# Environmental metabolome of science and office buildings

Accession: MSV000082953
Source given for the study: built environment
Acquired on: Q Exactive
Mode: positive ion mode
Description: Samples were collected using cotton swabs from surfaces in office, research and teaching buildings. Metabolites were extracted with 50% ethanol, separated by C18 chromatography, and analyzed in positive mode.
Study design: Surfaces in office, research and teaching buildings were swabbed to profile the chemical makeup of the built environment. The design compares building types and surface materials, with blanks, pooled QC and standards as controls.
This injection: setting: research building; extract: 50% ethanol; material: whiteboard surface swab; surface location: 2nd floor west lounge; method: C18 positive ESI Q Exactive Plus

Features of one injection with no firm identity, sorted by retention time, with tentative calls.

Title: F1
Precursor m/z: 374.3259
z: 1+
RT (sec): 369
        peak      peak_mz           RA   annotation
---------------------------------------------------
           1     255.2316         1000  C16H31O2+
           2     256.2350          111
           3     374.3252          363 C21H44NO4+ precursor
//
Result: Tentatively bis(2-hydroxyethyl)-methyl-(2-tetradecanoyloxyethyl)azanium, CCCCCCCCCCCCCC(=O)OCC[N+](C)(CCO)CCO or a related isomer (C21H44NO4, [M]+).
Structure candidates for C21H44NO4 [M]+, most likely first: bis(2-hydroxyethyl)-methyl-(2-tetradecanoyloxyethyl)azanium, CCCCCCCCCCCCCC(=O)OCC[N+](C)(CCO)CCO, p=60% | none of these, p=40%

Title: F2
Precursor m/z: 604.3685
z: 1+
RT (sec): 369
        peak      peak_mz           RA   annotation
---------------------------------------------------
           1      55.0545           75      C4H7+
           2      59.0494           93     C3H7O+
           3      67.0543          156      C5H7+
           4      71.0854           43     C5H11+
           5      81.0698           69      C6H9+
           6      83.0855          111     C6H11+
           7      89.0596          152    C4H9O2+
           8      93.0697           53      C7H9+
           9      95.0854           55     C7H11+
          10      97.1011          315     C7H13+
          11     107.0855          127     C8H11+
          12     109.1011          234     C8H13+
          13     111.0803           44    C7H11O+
          14     121.1013           40     C9H13+
          15     125.0960          522    C8H13O+
          16     133.0859           94   C6H13O3+
          17     135.0805           64    C9H11O+
          18     143.1062           45   C8H15O2+
          19     153.0909          105   C9H13O2+
          20     155.1060           43   C9H15O2+
          21     171.1015           97   C9H15O3+
          22     173.1171           93   C9H17O3+
          23     189.1120          607   C9H17O4+
          24     190.1146           41
          25     227.1275         1000  C12H19O4+
          26     228.1311           81
          27     245.1371           74
          28     381.2262          131  C21H33O6+
          29     397.2217          270  C21H33O7+
          30     399.2373          580  C21H35O7+
          31     400.2422           64
          32     415.2315          248  C21H35O8+
          33     416.2356           43
          34     551.3209          135 C30H47O9+ loss of 2 H2O + NH3
          35     569.3315          309 C30H49O10+ loss of H2O + NH3
          36     570.3351           57
//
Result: Ion formula probably C30H54NO11+.

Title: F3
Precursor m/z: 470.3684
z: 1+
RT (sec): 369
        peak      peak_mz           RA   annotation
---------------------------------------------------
           1      57.0701          197      C4H9+
           2      59.0494          367     C3H7O+
           3      67.0541           47      C5H7+
           4      69.0699           85      C5H9+
           5      71.0855          309     C5H11+
           6      73.0647           61     C4H9O+
           7      81.0699           82      C6H9+
           8      83.0856           68     C6H11+
           9      85.1011          176     C6H13+
          10      87.0440           96    C4H7O2+
          11      89.0596         1000    C4H9O2+
          12      93.0697           63      C7H9+
          13      95.0855          113     C7H11+
          14      97.1012           69     C7H13+
          15      99.0438           54    C5H7O2+
          16     101.0593           48    C5H9O2+
          17     103.0391          125    C4H7O3+
          18     103.0753           63   C5H11O2+
          19     107.0855           93     C8H11+
          20     109.1011           73     C8H13+
          21     117.0909           61   C6H13O2+
          22     119.0850           46     C9H11+
          23     123.1167           59     C9H15+
          24     124.9991           48
          25     125.0959           63    C8H13O+
          26     130.0864           63
          27     133.0858          487   C6H13O3+
          28     137.1315           49    C10H17+
          29     155.1420           47   C10H19O+
          30     177.1123          171   C8H17O4+
          31     187.0563           53
          32     215.1999           79  C13H27O2+
          33     241.2156          165  C15H29O2+
          34     275.0886          159
          35     327.1995           78
          36     453.3409          288 C23H49O8+ loss of NH3
//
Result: Tentatively CCCCCCCCCOCCOCCOCCOCCOCCOCCOCCO or a related isomer (C23H48O8, [M+NH4]+). Class: Organooxygen compounds.
Structure candidates for C23H48O8 [M+NH4]+, most likely first: CCCCCCCCCOCCOCCOCCOCCOCCOCCOCCO, p=39% | none of these, p=61%

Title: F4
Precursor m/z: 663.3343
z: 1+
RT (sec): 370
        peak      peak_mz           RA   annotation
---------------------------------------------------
           1      55.0555           26
           2      59.0503           67
           3      67.0554           23
           4      81.0711           27
           5      83.0866           36
           6      87.0452           29
           7      89.0608          103
           8      95.0866           37
           9      97.1023           82
          10     107.0867           54
          11     109.1012           31
          12     119.0853           27
          13     121.1008           33
          14     125.0960          141    C8H13O+
          15     127.1115           30
          16     133.0858           50   C6H13O3+
          17     135.0816           23
          18     135.1165           44    C10H15+
          19     163.1115           61   C11H15O+
          20     177.1130           31
          21     189.1122           86   C9H17O4+
          22     211.0939          237 C9H16NaO4+
          23     227.1274          232  C12H19O4+
          24     249.1095         1000 C12H18NaO4+
          25     250.1124           64
          26     287.1472           34
          27     301.1614           25
          28     345.1877           38
          29     359.2035           30
          30     373.1803           38
          31     437.2140          274 C21H34NaO8+
          32     438.2178           37
          33     475.2296          488 C24H36NaO8+
          34     476.2334           65
          35     545.3573           24
          36     591.3762           37
//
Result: Ion C33H52NaO12+, likely [M+Na]+ of C33H52O12; structure open. Another ion of the same compound would help confirm this.

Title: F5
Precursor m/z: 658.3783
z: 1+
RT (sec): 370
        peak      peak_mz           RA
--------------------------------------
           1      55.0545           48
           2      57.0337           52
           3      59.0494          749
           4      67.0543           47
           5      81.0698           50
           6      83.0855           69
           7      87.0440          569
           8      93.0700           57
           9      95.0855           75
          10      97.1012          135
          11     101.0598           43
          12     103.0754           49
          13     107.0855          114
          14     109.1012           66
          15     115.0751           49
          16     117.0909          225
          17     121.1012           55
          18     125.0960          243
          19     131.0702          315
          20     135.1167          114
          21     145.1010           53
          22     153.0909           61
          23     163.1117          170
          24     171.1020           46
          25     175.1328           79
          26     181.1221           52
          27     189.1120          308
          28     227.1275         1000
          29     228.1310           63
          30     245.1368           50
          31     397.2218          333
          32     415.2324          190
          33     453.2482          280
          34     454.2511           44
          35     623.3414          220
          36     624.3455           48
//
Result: Mass differences fit H2O + NH3 to 623.3414. Tentative formulas, best first: C33H56NO12+, score 0.57. The first would be C33H52O12 as [M+NH4]+. Assuming C33H56NO12+: main product ions: 623.3414 C33H51O11+, 453.2482 C24H37O8+, 415.2324 C21H35O8+, 397.2218 C21H33O7+, 227.1275 C12H19O4+, 189.1120 C9H17O4+, 181.1221 C11H17O2+, 175.1328 C9H19O3+, 171.1020 C9H15O3+, 163.1117 C11H15O+, 153.0909 C9H13O2+, 145.1010 C11H13+, 135.1167 C10H15+, 131.0702 C6H11O3+, 125.0960 C8H13O+, 121.1012 C9H13+, 117.0909 C6H13O2+, 115.0751 C6H11O2+, 109.1012 C8H13+, 107.0855 C8H11+, 103.0754 C5H11O2+, 101.0598 C5H9O2+, 97.1012 C7H13+, 95.0855 C7H11+, 93.0700 C7H9+, 87.0440 C4H7O2+, 83.0855 C6H11+, 81.0698 C6H9+, 67.0543 C5H7+, 59.0494 C3H7O+, 57.0337 C3H5O+, 55.0545 C4H7+. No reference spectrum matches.

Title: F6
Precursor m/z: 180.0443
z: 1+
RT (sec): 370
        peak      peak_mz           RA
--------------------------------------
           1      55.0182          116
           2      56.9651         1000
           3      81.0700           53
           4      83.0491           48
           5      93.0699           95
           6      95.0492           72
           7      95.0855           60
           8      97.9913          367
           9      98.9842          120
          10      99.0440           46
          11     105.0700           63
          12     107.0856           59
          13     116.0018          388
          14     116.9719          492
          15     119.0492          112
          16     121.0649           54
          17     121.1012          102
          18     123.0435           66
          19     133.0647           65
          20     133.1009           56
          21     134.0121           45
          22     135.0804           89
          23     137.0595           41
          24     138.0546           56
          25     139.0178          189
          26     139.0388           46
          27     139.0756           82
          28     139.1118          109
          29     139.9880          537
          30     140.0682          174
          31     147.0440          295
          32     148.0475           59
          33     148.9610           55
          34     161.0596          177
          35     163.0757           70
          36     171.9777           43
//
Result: Fragments with one fitting formula: 105.0700 C8H9+, 55.0182 C3H3O+. No confident formula. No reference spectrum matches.

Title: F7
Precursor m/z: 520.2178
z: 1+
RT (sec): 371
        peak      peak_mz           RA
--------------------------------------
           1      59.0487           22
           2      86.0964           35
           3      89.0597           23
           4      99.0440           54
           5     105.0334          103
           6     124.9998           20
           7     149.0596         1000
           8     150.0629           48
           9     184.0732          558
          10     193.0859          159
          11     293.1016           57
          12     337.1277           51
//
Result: Tentative formulas, best first: C26H34NO10+, score 0.85. The first would be C26H30O10 as [M+NH4]+. Assuming C26H34NO10+: fragments: 337.1277 C17H21O7+, 293.1016 C15H17O6+, 193.0859 C11H13O3+, 149.0596 C9H9O2+, 105.0334 C7H5O+, 99.0440 C5H7O2+. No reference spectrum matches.

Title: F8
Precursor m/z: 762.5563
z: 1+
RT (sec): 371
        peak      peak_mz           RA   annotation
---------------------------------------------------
           1      55.0546          184      C4H7+
           2      57.0702          256      C4H9+
           3      59.0494         1000     C3H7O+
           4      67.0543           53      C5H7+
           5      69.0700           70      C5H9+
           6      73.0648           65     C4H9O+
           7      81.0698           58      C6H9+
           8      83.0855          154     C6H11+
           9      87.0440          107    C4H7O2+
          10      87.0804          178    C5H11O+
          11      89.0596          811    C4H9O2+
          12      97.1011          121     C7H13+
          13     101.0597           92    C5H9O2+
          14     101.0961          367    C6H13O+
          15     103.0753          392   C5H11O2+
          16     107.0856           57     C8H11+
          17     115.1117          141    C7H15O+
          18     117.0911           81   C6H13O2+
          19     125.0961          243    C8H13O+
          20     131.1067          167   C7H15O2+
          21     133.0858          146   C6H13O3+
          22     142.1226           95
          23     145.1222          358   C8H17O2+
          24     147.1015           95   C7H15O3+
          25     159.1379          520   C9H19O2+
          26     175.1328           51   C9H19O3+
          27     189.1122          229   C9H17O4+
          28     189.1481          116  C10H21O3+
          29     191.1274           53   C9H19O4+
          30     203.1642          221  C11H23O3+
          31     227.1277          419  C12H19O4+
          32     245.1379           53  C12H21O5+
          33     397.2222          112  C21H33O7+
          34     399.2382           87  C21H35O7+
          35     415.2324          110  C21H35O8+
          36     439.2681           77
//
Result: Ion formula probably C37H80NO14+.

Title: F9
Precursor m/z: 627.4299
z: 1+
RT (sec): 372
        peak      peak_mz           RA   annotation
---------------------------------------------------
           1      57.0338           68     C3H5O+
           2      59.0494          981     C3H7O+
           3      67.0543           27
           4      69.0698           27
           5      71.0491           22
           6      81.0699           42      C6H9+
           7      83.0854           42     C6H11+
           8      87.0440         1000    C4H7O2+
           9      89.0595           27
          10      93.0698           36
          11      95.0854           53     C7H11+
          12      97.0650           26
          13      97.1012           54     C7H13+
          14      99.0439           20
          15      99.0804           28
          16     100.0755           26
          17     101.0596           46    C5H9O2+
          18     107.0855           55     C8H11+
          19     109.0646           23
          20     109.1009           35
          21     115.0752           65   C6H11O2+
          22     117.0909          301   C6H13O2+
          23     121.1010           31
          24     125.0960           80    C8H13O+
          25     133.1013           27
          26     135.1168           24
          27     137.1325           21
          28     147.1167           22
          29     149.0963           20
          30     175.1327           88   C9H19O3+
          31     189.1119           59   C9H17O4+
          32     227.1273          108  C12H19O4+
          33     233.1753           21
          34     439.2725           36
          35     609.3342           21
//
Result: Ion formula probably C31H63O12+. Another ion of the same compound would help confirm this.

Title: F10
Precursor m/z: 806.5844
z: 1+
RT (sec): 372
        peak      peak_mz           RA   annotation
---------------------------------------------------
           1      57.0702          185      C4H9+
           2      59.0494         1000     C3H7O+
           3      69.0699           33
           4      73.0647           36
           5      83.0855           73     C6H11+
           6      85.0647           36
           7      87.0441           97    C4H7O2+
           8      87.0805          105    C5H11O+
           9      89.0597          484    C4H9O2+
          10      95.0856           28
          11      97.1013           41     C7H13+
          12     100.0757           25
          13     101.0597           78    C5H9O2+
          14     101.0961          183    C6H13O+
          15     103.0753          288   C5H11O2+
          16     107.0854           38
          17     115.0751           38
          18     115.1117          219    C7H15O+
          19     117.0910           43   C6H13O2+
          20     125.0960           62    C8H13O+
          21     131.1065           84   C7H15O2+
          22     133.0859          190   C6H13O3+
          23     142.1225           48
          24     145.1221          110   C8H17O2+
          25     147.1015           78   C7H15O3+
          26     153.0910           27
          27     159.1379          434   C9H19O2+
          28     160.1411           26
          29     173.1535           81  C10H21O2+
          30     177.1126           40   C8H17O4+
          31     189.1119           60   C9H17O4+
          32     191.1281           43   C9H19O4+
          33     199.1689          108  C12H23O2+
          34     203.1644           84  C11H23O3+
          35     217.1801           76  C12H25O3+
          36     227.1277           82  C12H19O4+
//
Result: Ion C39H84NO15+, likely [M+NH4]+ of C39H80O15; structure open.

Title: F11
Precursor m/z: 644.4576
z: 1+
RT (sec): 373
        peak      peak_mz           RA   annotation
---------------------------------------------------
           1      57.0338           66     C3H5O+
           2      59.0494         1000     C3H7O+
           3      73.0284           22
           4      87.0440          950    C4H7O2+
           5      88.0474           21
           6      99.0804           26
           7     101.0961           28
           8     115.0753           51   C6H11O2+
           9     117.0909          423   C6H13O2+
          10     175.1328          183   C9H19O3+
          11     203.1276           53  C10H19O4+
          12     233.1746           72  C12H25O4+
          13     291.2159           22
//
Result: Ion C31H66NO12+, likely [M+NH4]+ of C31H62O12; structure open.

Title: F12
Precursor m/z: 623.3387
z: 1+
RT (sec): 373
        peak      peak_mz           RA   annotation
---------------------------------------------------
           1      55.0546           10      C4H7+
           2      59.0494           23     C3H7O+
           3      67.0544           11      C5H7+
           4      81.0699           22      C6H9+
           5      83.0855           20     C6H11+
           6      87.0440           15    C4H7O2+
           7      89.0597           29    C4H9O2+
           8      93.0698           12      C7H9+
           9      95.0856           15     C7H11+
          10      97.1011           32     C7H13+
          11     105.0696           13      C8H9+
          12     107.0855           22     C8H11+
          13     109.1008           12     C8H13+
          14     119.0855           10     C9H11+
          15     123.0803            8    C8H11O+
          16     123.1167           29     C9H15+
          17     125.0961           59    C8H13O+
          18     133.0860           15   C6H13O3+
          19     133.1010           17    C10H13+
          20     135.0802           10    C9H11O+
          21     135.1165            9    C10H15+
          22     153.0911           11   C9H13O2+
          23     163.1117           14   C11H15O+
          24     187.1331           11  C10H19O3+
          25     189.1122           47   C9H17O4+
          26     209.1147          170 C10H18NaO3+
          27     210.1173           11
          28     211.0939          103 C9H16NaO4+
          29     227.1274           87  C12H19O4+
          30     249.1087            8 C12H18NaO4+
          31     413.2524           14  C22H37O7+
          32     435.2352          203 C22H36NaO7+
          33     436.2394           27
          34     437.2141          113 C21H34NaO8+
          35     438.2169           15
          36     623.3380         1000 C31H52NaO11+ precursor
//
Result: Ion C31H52NaO11+, likely [M+Na]+ of C31H52O11; structure open.

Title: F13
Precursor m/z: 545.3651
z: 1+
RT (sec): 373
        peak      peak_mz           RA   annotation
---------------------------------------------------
           1      57.0337           66     C3H5O+
           2      57.0702           43      C4H9+
           3      59.0494         1000     C3H7O+
           4      60.0527           23
           5      71.0855           32
           6      83.0854           22
           7      85.1011           25
           8      87.0440           48    C4H7O2+
           9      89.0597          109    C4H9O2+
          10      90.0183           23
          11      95.0855           22
          12      99.0804           37
          13     101.0961           39
          14     104.0342          333
          15     115.0753           58   C6H11O2+
          16     116.0833           65
          17     117.0909          434   C6H13O2+
          18     133.0860           54   C6H13O3+
          19     162.0763           22
          20     175.1328          171   C9H19O3+
          21     220.1177           60
          22     233.1745           63  C12H25O4+
          23     528.3396           20
//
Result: Ion C27H54NaO9+, likely [M+Na]+ of C27H54O9; structure open. Another ion of the same compound would help confirm this.

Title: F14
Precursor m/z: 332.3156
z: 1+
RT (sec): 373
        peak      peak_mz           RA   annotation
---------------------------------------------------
           1      56.0498           38     C3H6N+
           2      57.0702           32      C4H9+
           3      58.0654           39     C3H8N+
           4      69.0698           11
           5      71.0855           28     C5H11+
           6      74.0600           62    C3H8NO+
           7      81.0700           11
           8      85.1011           16     C6H13+
           9      86.0600           11
          10      88.0756           44   C4H10NO+
          11      91.0541           13
          12      93.0699            9
          13      95.0857           13
          14     104.0705            8
          15     105.0334           28
          16     118.0862           31  C5H12NO2+
          17     121.1012            8
          18     122.0811           68  C4H12NO3+
          19     149.0596          357
          20     150.0629           23
          21     161.1325           10
          22     167.0702            9
          23     269.2250           11
          24     284.2946          269 C18H38NO+ loss of CH4O2
          25     285.2976           29
          26     287.2368           14
          27     291.1921           12
          28     314.3053           24 C19H40NO2+ loss of H2O
          29     315.2316           14
          30     332.3154         1000 C19H42NO3+ precursor
//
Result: Ion formula probably C19H42NO3+.

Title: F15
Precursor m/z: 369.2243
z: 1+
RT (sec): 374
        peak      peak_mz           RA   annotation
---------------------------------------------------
           1      55.0545           12
           2      57.0702          153      C4H9+
           3      67.0542           14      C5H7+
           4      69.0699           33      C5H9+
           5      71.0856          149     C5H11+
           6      72.0889            8
           7      81.0699           21      C6H9+
           8      83.0491           14     C5H7O+
           9      83.0855           18     C6H11+
          10      85.1012           89     C6H13+
          11      89.0597           98    C4H9O2+
          12      93.0698           13
          13      95.0854           28     C7H11+
          14      97.1013           17     C7H13+
          15      98.9842          295
          16      99.0803           11
          17      99.1171            8
          18     103.0392           23    C4H7O3+
          19     107.0856           18     C8H11+
          20     109.1012           18     C8H13+
          21     111.1167           13     C8H15+
          22     115.0754           29   C6H11O2+
          23     121.1015           16     C9H13+
          24     123.0802            9
          25     124.9997           26
          26     125.0959           12
          27     133.1012            9
          28     135.1165           15    C10H15+
          29     140.0105           10
          30     143.0105           17
          31     159.1167            8
          32     179.1427           12
          33     187.0366          333
          34     257.0989           45 C10H18NaO6+
          35     293.2469            8
          36     369.2242         1000 C18H34NaO6+ precursor
//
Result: Ion formula probably C18H34NaO6+. Another ion of the same compound would help confirm this.
